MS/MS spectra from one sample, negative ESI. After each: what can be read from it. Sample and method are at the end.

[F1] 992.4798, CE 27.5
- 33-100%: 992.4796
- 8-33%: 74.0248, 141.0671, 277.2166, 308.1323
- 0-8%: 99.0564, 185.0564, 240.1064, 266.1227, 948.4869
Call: Low-mass fragments fit 141.0671 C6H9N2O2-, 99.0564 C4H7N2O-, 74.0248 C2H4NO2-. No confident formula. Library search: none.

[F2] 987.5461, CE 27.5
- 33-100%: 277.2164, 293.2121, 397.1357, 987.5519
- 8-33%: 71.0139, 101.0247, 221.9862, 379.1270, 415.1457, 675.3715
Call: Low-mass fragments fit 101.0247 C4H5O3-, 71.0139 C3H3O2-. No confident formula. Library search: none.

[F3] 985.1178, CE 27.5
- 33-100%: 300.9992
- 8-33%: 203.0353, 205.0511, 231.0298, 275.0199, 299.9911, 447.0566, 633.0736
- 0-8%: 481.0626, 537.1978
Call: Tentatively methyl neochebulagate, COC(=O)C1OC(=O)c2cc(O)c(O)c(O)c2C1C(CC(=O)O)C(=O)OC1C2COC(=O)c3cc(O)c(O)c(O)c3-c3c(cc(O)c(O)c3O)C(=O)OC1C(O)C(OC(=O)c1cc(O)c(O)c(O)c1)O2 or a related isomer (C42H34O28, [M-H]-). Likely class: Tannins.
Peaks:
  203.0353 C11H7O4-
  205.0511 C11H9O4-
  231.0298 C12H7O5-
  275.0199 C13H7O7-
  447.0566 C20H15O12-
  481.0626 C20H17O14-
  633.0736 C27H21O18-

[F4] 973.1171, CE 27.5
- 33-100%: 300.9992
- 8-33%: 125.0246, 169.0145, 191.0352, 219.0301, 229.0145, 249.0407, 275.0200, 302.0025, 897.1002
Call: C41H33O28-; most likely C41H34O28 as [M-H]-. No structure assigned.
Peaks:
  125.0246 C6H5O3-
  169.0145 C7H5O5-
  191.0352 C10H7O4-
  219.0301 C11H7O5-
  249.0407 C12H9O6-
  275.0200 C13H7O7-
  897.1002 C39H29O25- (loss of C2H4O3)

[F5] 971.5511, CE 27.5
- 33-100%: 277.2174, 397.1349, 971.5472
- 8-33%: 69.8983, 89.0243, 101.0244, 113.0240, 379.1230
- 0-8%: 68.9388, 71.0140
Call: Low-mass fragments fit 101.0244 C4H5O3-, 89.0243 C3H5O3-, 71.0140 C3H3O2-. No confident formula. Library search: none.

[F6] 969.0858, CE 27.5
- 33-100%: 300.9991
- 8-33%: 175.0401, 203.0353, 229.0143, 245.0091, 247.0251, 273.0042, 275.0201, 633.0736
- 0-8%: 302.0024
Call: C41H29O28-; most likely C41H30O28 as [M-H]-. No structure assigned. Likely class: Tannins.
Peaks:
  175.0401 C10H7O3-
  203.0353 C11H7O4-
  247.0251 C12H7O6-
  275.0201 C13H7O7-
  633.0736 C27H21O18-
Structure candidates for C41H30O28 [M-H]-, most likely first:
  O=C(O)C=C(C(=O)OC1C2COC(=O)c3cc(O)c(O)c(O)c3-c3c(cc(O)c(O)c3O)C(=O)OC1C(O)C(OC(=O)c1cc(O)c(O)c(O)c1)O2)C1c2c(cc(O)c(O)c2O)C(=O)OC1C(=O)O, p=0.08
  O=C1CC2(O)OC(=O)C(OC1=O)C2c1c(C(=O)OC2C(OC(=O)c3cc(O)c(O)c(O)c3)OC3COC(=O)c4cc(O)c(O)c(O)c4-c4c(cc(O)c(O)c4O)C(=O)OC2C3O)cc(O)c(O)c1O, p=0.04
  other, p=0.88

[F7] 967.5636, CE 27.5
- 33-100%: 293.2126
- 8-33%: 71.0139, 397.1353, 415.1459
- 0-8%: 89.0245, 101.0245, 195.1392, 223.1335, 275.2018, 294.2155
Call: Low-mass fragments fit 89.0245 C3H5O3-, 71.0139 C3H3O2-. No confident formula. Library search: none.

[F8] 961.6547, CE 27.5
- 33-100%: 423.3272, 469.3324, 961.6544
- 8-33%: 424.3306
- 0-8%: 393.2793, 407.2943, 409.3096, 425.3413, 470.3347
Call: No confident formula. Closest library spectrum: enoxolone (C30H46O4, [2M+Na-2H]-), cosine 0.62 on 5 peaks; too weak to name it.

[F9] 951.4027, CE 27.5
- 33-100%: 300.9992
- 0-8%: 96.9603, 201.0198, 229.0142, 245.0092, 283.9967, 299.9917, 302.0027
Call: Tentative composition C50H63O18-.

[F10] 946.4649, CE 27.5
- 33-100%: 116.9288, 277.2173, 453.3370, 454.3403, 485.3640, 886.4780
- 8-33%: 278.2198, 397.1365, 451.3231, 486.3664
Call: No confident formula. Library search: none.

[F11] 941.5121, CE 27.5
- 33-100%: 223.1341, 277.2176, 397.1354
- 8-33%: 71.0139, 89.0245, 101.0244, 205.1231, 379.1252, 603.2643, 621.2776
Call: Low-mass fragments fit 101.0244 C4H5O3-, 89.0245 C3H5O3-, 71.0139 C3H3O2-. No confident formula. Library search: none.

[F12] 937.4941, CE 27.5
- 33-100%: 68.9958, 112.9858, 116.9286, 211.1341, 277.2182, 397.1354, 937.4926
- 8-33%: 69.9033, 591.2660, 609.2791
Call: No confident formula. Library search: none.

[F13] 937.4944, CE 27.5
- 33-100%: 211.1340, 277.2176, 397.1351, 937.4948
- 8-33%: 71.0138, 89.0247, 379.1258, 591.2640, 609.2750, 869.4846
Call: Low-mass fragments fit 89.0247 C3H5O3-, 71.0138 C3H3O2-. No confident formula. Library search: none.

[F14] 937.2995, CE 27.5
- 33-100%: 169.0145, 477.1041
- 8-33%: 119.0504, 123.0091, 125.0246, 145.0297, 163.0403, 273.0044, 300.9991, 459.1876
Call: Low-mass fragments fit 125.0246 C6H5O3-. No confident formula. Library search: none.

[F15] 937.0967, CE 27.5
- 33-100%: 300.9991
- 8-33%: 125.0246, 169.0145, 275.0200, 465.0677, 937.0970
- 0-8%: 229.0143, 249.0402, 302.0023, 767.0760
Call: Tentatively Tellimagrandin II, O=C(OC1OC2COC(=O)c3cc(O)c(O)c(O)c3-c3c(cc(O)c(O)c3O)C(=O)OC2C(OC(=O)c2cc(O)c(O)c(O)c2)C1OC(=O)c1cc(O)c(O)c(O)c1)c1cc(O)c(O)c(O)c1 or a related isomer (C41H30O26, [M-H]-). Likely class: Tannins.
Peaks:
  125.0246 C6H5O3-
  169.0145 C7H5O5-
  249.0402 C12H9O6-
  275.0200 C13H7O7-
  465.0677 C20H17O13-
  767.0760 C34H23O21-
  937.0970 C41H29O26- (precursor)
Structure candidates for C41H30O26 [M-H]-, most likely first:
  Tellimagrandin II, O=C(OC1OC2COC(=O)c3cc(O)c(O)c(O)c3-c3c(cc(O)c(O)c3O)C(=O)OC2C(OC(=O)c2cc(O)c(O)c(O)c2)C1OC(=O)c1cc(O)c(O)c(O)c1)c1cc(O)c(O)c(O)c1, p=0.14
  other, p=0.86

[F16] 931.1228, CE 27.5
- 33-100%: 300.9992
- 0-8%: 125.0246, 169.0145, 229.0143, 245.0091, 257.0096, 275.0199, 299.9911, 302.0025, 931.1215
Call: C43H31O24-; most likely C43H32O24 as [M-H]-. No structure assigned. Likely class: Tannins.
Peaks:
  125.0246 C6H5O3-
  169.0145 C7H5O5-
  275.0199 C13H7O7-
  931.1215 C43H31O24- (precursor)

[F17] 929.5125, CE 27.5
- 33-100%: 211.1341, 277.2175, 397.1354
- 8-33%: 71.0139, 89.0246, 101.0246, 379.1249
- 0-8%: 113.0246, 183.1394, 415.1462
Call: Low-mass fragments fit 113.0246 C5H5O3-, 101.0246 C4H5O3-, 89.0246 C3H5O3-, 71.0139 C3H3O2-. No confident formula. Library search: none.

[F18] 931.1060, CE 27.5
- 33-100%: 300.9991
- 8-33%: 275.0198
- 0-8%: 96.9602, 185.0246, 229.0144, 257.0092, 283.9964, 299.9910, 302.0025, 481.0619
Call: Tentative composition C39H31O27-.
Peaks:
  275.0198 C13H7O7-

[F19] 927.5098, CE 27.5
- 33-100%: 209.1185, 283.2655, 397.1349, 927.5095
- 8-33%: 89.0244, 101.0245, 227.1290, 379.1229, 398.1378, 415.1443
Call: Low-mass fragments fit 101.0245 C4H5O3-, 89.0244 C3H5O3-. No confident formula. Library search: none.

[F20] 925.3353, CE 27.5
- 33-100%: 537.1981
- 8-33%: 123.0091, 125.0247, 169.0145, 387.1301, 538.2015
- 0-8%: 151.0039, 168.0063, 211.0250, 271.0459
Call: Tentative composition C43H57O22-.
Peaks:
  125.0247 C6H5O3-
  169.0145 C7H5O5-
  387.1301 C17H23O10-
  537.1981 C26H33O12-

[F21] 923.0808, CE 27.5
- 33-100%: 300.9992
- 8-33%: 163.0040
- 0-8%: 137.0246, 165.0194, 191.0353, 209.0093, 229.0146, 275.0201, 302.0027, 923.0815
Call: Tentatively O=C(O)CC1C(=O)OC2C3COC(=O)c4cc(O)c(O)c(O)c4-c4c(cc(O)c(O)c4O)C(=O)OC2C(OC(=O)c2cc(O)c(O)c4c2C1C(=O)O4)C(OC(=O)c1cc(O)c(O)c(O)c1)O3 or a related isomer (C40H28O26, [M-H]-).
Peaks:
  137.0246 C7H5O3-
  165.0194 C8H5O4-
  191.0353 C10H7O4-
  209.0093 C9H5O6-
  275.0201 C13H7O7-
  923.0815 C40H27O26- (precursor)
Structure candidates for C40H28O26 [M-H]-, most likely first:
  O=C(O)CC1C(=O)OC2C3COC(=O)c4cc(O)c(O)c(O)c4-c4c(cc(O)c(O)c4O)C(=O)OC2C(OC(=O)c2cc(O)c(O)c4c2C1C(=O)O4)C(OC(=O)c1cc(O)c(O)c(O)c1)O3, p=0.65
  O=C(O)C1=C2c3c(C(=O)OC4C(OC(=O)c5cc(O)c(O)c(O)c5)OC5COC(=O)c6cc(O)c(O)c(O)c6-c6c(cc(O)c(O)c6O)C(=O)OC4C5O)cc(O)c(O)c3OC2(O)C(=O)C1, p=0.06
  other, p=0.29

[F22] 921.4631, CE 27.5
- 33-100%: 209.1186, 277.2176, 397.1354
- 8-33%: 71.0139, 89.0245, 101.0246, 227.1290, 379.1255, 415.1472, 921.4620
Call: Low-mass fragments fit 101.0246 C4H5O3-, 89.0245 C3H5O3-, 71.0139 C3H3O2-. No confident formula. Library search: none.

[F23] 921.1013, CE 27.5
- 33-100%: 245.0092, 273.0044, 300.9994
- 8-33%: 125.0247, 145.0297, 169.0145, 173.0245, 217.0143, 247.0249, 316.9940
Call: Tentative composition C41H29O25-.
Peaks:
  125.0247 C6H5O3-
  145.0297 C9H5O2-
  169.0145 C7H5O5-
  247.0249 C12H7O6-

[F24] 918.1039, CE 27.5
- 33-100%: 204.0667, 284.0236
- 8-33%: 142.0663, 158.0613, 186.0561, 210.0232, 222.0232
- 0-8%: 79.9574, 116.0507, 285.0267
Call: Low-mass fragments fit 142.0663 C10H8N-, 116.0507 C8H6N-. No confident formula. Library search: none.

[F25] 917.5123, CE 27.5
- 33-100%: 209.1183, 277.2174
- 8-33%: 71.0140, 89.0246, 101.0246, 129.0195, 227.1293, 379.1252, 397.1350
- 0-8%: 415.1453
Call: Low-mass fragments fit 129.0195 C5H5O4-, 101.0246 C4H5O3-, 89.0246 C3H5O3-, 71.0140 C3H3O2-. No confident formula. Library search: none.

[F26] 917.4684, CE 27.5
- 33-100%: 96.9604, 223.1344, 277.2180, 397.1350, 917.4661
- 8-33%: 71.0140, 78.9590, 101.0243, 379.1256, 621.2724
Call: Low-mass fragments fit 101.0243 C4H5O3-, 71.0140 C3H3O2-. No confident formula. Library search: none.

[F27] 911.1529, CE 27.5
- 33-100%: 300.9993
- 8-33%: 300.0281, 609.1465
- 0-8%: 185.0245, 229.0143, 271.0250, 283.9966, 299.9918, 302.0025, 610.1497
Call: Tentative composition C41H35O24-.

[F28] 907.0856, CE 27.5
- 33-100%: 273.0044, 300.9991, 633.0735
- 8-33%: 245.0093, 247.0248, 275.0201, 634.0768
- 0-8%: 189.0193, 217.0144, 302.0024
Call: Composition C40H27O25-; not identified further. Likely class: Tannins.
Peaks:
  247.0248 C12H7O6-
  275.0201 C13H7O7-

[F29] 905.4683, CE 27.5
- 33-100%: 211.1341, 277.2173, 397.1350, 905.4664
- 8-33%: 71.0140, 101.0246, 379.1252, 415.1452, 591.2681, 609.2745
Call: Low-mass fragments fit 101.0246 C4H5O3-, 71.0140 C3H3O2-. No confident formula. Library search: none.

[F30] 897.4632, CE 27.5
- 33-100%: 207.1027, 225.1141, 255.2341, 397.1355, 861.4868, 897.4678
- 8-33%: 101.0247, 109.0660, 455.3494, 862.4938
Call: Precursor loses HCl to 861.4868. Low-mass fragments fit 109.0660 C7H9O-, 101.0247 C4H5O3-. No confident formula. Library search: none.

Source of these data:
Source given for the study: Punica granatum
Instrument: Q Exactive
Data set: Reference metabolome of Punica granatum, several tissues, redundant spectra removed
